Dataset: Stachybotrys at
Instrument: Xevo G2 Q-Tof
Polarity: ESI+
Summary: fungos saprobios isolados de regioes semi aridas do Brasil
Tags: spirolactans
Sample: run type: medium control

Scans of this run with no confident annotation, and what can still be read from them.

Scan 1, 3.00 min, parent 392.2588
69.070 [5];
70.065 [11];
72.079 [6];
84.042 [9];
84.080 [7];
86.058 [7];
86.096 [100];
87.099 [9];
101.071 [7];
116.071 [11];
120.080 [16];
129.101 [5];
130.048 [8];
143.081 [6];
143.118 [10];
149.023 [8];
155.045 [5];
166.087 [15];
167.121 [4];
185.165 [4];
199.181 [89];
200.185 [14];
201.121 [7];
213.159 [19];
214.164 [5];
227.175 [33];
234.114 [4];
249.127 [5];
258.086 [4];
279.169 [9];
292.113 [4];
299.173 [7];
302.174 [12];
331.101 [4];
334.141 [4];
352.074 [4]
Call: C21H34N3O4+; most likely C21H33N3O4 as [M+H]+. No structure assigned. (p = 0.95).
Assigned peaks: 302.174 C18H24NO3+ (loss of C3H10N2O); 299.173 C18H23N2O2+ (loss of C3H11NO2); 279.169 C15H23N2O3+ (loss of C6H11NO); 249.127 C18H17O+ (loss of C3H17N3O3); 227.175 C12H23N2O2+ (loss of C9H11NO2); 213.159 C11H21N2O2+ (loss of C10H13NO2); 201.121 C9H17N2O3+ (loss of C12H17NO); 199.181 C11H23N2O+ (loss of C10H11NO3); 155.045 C6H7N2O3+; 149.023 C8H5O3+; 143.118 C7H15N2O+; 143.081 C6H11N2O2+; 129.101 C6H13N2O+; 120.080 C8H10N+; 116.071 C5H10NO2+; 101.071 C4H9N2O+; 86.096 C5H12N+; 84.080 C5H10N+; 70.065 C4H8N+; 69.070 C5H9+
Chance of each structure for C21H33N3O4 [M+H]+: Leu-Leu-Phe, CC(C)CC(N)C(=O)NC(CC(C)C)C(=O)NC(Cc1ccccc1)C(=O)O (0.06); Leu-Ile-Phe, CCC(C)C(NC(=O)C(N)CC(C)C)C(=O)NC(Cc1ccccc1)C(=O)O (0.05); none of these (0.89)

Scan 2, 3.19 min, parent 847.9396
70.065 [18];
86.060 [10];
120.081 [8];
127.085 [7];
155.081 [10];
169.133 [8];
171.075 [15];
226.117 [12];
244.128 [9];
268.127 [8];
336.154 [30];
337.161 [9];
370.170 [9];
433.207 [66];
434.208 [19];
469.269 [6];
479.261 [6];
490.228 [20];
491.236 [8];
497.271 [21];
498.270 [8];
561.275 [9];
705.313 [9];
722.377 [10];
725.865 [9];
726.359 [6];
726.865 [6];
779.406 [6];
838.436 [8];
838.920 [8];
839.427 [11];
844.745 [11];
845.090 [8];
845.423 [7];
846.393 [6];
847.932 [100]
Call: Low-mass fragments fit 171.075 C7H11N2O3+, 120.081 C8H10N+, 86.060 C4H8NO+, 70.065 C4H8N+. Possible markers: 70.065 (proline immonium).

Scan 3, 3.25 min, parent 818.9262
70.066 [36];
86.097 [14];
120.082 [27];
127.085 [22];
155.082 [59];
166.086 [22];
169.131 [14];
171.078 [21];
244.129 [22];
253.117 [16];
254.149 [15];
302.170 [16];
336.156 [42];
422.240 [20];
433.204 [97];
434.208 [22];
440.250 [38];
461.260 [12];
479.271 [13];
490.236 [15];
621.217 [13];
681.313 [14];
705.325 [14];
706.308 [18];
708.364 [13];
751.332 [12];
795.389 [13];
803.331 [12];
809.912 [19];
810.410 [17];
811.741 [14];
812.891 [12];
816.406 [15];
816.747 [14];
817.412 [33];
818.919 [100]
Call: Low-mass fragments fit 86.097 C5H12N+, 70.066 C4H8N+. Possible markers: 70.066 (proline immonium).

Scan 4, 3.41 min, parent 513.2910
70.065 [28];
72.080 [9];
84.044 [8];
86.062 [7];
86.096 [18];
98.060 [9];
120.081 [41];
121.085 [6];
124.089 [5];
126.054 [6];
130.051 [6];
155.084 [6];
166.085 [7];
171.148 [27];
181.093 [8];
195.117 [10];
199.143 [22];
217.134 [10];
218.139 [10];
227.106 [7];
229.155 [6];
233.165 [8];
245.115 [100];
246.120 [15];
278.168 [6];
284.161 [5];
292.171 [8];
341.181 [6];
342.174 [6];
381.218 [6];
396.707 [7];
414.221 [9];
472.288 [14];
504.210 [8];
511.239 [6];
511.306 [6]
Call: Low-mass fragments fit 120.081 C8H10N+, 86.096 C5H12N+, 84.044 C4H6NO+, 72.080 C4H10N+, 70.065 C4H8N+. Possible markers: 120.081 (phenylalanine immonium), 86.096 (leucine or isoleucine immonium), 70.065 (proline immonium).

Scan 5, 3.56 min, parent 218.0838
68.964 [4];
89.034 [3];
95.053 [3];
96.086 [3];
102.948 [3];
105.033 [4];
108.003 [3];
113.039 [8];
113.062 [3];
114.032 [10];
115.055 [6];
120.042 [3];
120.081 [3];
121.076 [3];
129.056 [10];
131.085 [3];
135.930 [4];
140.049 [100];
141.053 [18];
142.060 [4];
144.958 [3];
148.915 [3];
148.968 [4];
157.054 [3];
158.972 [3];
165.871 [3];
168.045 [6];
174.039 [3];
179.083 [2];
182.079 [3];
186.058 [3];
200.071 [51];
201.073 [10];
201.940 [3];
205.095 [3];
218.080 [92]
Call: C12H12NO3+; most likely C12H11NO3 as [M+H]+. No structure assigned. This scan alone may not settle the call. (p = 0.71).
Assigned peaks: 218.080 precursor; 200.071 C12H10NO2+ (loss of H2O); 140.049 C10H6N+ (loss of C2H6O3); 129.056 C9H7N+•; 113.039 C9H5+ (loss of C3H7NO3)

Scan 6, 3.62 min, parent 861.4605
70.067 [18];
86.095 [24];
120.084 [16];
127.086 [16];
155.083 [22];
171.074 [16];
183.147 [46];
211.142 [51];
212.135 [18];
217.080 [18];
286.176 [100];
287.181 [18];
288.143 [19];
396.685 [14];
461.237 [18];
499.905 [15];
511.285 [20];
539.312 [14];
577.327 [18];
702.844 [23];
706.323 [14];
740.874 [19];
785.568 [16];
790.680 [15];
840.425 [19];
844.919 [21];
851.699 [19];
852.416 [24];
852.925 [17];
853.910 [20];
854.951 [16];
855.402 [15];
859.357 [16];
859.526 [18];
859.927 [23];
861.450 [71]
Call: Ion formula probably C44H61N8O10+. (p = 0.56).
Assigned peaks: 861.450 precursor; 217.080 C8H13N2O5+; 212.135 C5H18N5O4+; 171.074 C5H9N5O2+•; 127.086 C6H11N2O+; 86.095 C5H12N+
Chance of each structure for C44H60N8O10 [M+H]+: CC(C)CC1NC(=O)C2CCCN2C(=O)C(C(C)O)NC(=O)C2CCCN2C(=O)C(C(C)O)NC(=O)CNC(=O)C(Cc2ccccc2)NC(=O)C(Cc2ccccc2)NC1=O (0.32); Pseudostellarin H, CCC(C)C1NC(=O)C2CCCN2C(=O)C(C(C)O)NC(=O)C2CCCN2C(=O)C(C(C)O)NC(=O)CNC(=O)C(Cc2ccccc2)NC(=O)C(Cc2ccccc2)NC1=O (0.04); none of these (0.64)

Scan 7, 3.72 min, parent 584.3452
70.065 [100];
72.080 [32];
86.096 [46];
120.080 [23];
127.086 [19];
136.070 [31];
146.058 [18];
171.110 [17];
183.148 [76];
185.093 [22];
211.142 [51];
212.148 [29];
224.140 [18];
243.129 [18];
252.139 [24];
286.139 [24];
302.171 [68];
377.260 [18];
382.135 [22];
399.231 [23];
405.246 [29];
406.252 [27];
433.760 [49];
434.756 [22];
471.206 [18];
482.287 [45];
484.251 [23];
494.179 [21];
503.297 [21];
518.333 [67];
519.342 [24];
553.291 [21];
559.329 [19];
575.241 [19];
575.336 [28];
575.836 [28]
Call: Low-mass fragments fit 120.080 C8H10N+, 86.096 C5H12N+, 72.080 C4H10N+, 70.065 C4H8N+. Possible markers: 120.080 (phenylalanine immonium), 86.096 (leucine or isoleucine immonium), 70.065 (proline immonium).

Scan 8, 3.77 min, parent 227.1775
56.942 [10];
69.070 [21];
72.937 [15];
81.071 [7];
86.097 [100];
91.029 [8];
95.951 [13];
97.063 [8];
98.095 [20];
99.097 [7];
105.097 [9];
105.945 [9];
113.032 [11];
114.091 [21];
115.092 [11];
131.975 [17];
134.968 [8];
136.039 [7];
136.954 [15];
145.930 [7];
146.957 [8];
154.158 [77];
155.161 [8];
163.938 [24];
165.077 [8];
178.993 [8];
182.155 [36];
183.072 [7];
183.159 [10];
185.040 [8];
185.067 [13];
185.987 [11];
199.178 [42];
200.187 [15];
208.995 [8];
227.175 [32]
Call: The ion is C12H23N2O2+.
